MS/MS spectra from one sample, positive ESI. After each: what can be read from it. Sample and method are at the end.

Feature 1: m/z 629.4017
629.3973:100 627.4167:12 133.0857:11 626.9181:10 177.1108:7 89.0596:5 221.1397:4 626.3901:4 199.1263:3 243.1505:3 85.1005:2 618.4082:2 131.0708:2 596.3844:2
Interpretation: Small ions: 133.0857 C6H13O3+, 131.0708 C6H11O3+, 89.0596 C4H9O2+, 85.1005 C6H13+. Commonly read as 133.0857 (polyethylene glycol unit), 89.0596 (polyethylene glycol unit), though other structures fit. tR 6.2 min.

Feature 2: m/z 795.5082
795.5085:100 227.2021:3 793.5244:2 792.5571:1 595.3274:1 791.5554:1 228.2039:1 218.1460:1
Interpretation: Ion formula C38H76NaO15+; adduct and structure open. Another ion of the same compound would help confirm this. tR 6.1 min.

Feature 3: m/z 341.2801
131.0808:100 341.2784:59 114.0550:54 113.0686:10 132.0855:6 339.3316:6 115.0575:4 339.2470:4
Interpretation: Ion C19H37N2O3+, likely [M+H]+ of C19H36N2O3; structure open. This scan alone may not settle the call. tR 6.1 min.
Peak assignments: 114.0550 C5H8NO2+ | 131.0808 C5H11N2O2+ | 341.2784 C19H37N2O3+ (precursor)

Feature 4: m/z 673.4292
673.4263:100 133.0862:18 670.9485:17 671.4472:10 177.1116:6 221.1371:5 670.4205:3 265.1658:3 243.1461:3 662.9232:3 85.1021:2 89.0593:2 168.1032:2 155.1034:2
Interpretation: Small ions: 133.0862 C6H13O3+, 89.0593 C4H9O2+. Commonly read as 133.0862 (polyethylene glycol unit), though other structures fit. tR 6.2 min.

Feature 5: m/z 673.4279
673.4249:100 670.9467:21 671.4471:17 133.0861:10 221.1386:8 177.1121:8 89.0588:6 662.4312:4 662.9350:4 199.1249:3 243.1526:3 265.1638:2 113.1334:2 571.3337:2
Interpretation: Small ions: 133.0861 C6H13O3+, 89.0588 C4H9O2+. Commonly read as 133.0861 (polyethylene glycol unit), 89.0588 (polyethylene glycol unit), though other structures fit. tR 6.2 min.

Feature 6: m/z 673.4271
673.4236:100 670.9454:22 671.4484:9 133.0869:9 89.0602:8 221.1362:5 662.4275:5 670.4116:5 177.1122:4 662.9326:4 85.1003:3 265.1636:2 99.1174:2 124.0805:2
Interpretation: Small ions: 99.1174 C7H15+, 89.0602 C4H9O2+. Commonly read as 89.0602 (polyethylene glycol unit), though other structures fit. tR 6.2 min.

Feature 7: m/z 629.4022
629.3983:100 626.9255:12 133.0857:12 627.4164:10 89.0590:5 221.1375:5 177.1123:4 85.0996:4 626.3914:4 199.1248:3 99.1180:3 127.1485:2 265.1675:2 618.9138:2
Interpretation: Small ions: 133.0857 C6H13O3+, 127.1485 C9H19+, 89.0590 C4H9O2+. Commonly read as 133.0857 (polyethylene glycol unit), 89.0590 (polyethylene glycol unit), though other structures fit. tR 6.2 min.

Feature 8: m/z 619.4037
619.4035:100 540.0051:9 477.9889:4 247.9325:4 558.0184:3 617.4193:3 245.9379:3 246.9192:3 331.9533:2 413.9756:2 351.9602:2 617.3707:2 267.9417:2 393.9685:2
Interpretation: Ion formula probably C30H60NaO11+. This scan alone may not settle the call. tR 6.1 min.
